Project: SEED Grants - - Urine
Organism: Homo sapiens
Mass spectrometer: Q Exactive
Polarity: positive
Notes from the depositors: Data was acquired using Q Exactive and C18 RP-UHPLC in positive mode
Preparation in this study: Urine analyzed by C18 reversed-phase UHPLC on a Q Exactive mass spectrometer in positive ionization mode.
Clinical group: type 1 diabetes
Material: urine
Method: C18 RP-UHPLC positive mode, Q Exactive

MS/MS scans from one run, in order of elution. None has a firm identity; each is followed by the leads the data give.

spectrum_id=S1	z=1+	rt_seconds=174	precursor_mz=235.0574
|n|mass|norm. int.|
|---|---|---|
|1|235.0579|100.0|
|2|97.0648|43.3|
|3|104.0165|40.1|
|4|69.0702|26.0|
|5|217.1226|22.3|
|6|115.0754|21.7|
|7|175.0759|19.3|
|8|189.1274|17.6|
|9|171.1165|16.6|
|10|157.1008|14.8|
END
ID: Ion C10H12NaO5+, likely [M+Na]+ of C10H12O5; structure open.

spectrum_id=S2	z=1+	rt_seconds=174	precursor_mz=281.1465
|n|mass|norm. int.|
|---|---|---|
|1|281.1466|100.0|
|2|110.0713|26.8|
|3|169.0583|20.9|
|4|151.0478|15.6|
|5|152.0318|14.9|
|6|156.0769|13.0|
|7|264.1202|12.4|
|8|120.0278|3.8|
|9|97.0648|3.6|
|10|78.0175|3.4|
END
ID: Ion formula C12H22N2NaO4+; adduct and structure open. Confidence 0.98.
Peaks:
281.1466 C12H22N2NaO4+ (precursor)
264.1202 C12H19NNaO4+ (loss of NH3)
169.0583 C5H10N2NaO3+ (loss of C7H12O)
152.0318 C5H7NNaO3+ (loss of C7H15NO)
151.0478 C5H8N2NaO2+ (loss of C7H14O2)
97.0648 C6H9O+ (loss of C6H13N2NaO3)

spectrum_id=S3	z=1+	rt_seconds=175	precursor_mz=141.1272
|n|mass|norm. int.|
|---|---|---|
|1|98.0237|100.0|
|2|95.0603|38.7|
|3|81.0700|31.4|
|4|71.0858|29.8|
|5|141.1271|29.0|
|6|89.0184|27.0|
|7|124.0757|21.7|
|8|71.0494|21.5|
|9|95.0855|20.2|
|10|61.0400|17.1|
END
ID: Ion C9H17O+, likely [M+H]+ of C9H16O; structure open. Some main peaks are unassigned, so the spectrum may be mixed.
